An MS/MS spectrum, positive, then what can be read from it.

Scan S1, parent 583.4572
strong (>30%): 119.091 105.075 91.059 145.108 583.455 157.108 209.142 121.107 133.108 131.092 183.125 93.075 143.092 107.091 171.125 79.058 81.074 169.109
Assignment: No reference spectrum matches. No confident formula. By mass alone: 157.108 C6H13N4O+, 145.108 C5H13N4O+, 143.092 C5H11N4O+. Elutes at 20.7 min.

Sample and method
Source: Pseudo-nitzschia multistriata
Acquired on: Bruker Daltonics maXis series
Sample: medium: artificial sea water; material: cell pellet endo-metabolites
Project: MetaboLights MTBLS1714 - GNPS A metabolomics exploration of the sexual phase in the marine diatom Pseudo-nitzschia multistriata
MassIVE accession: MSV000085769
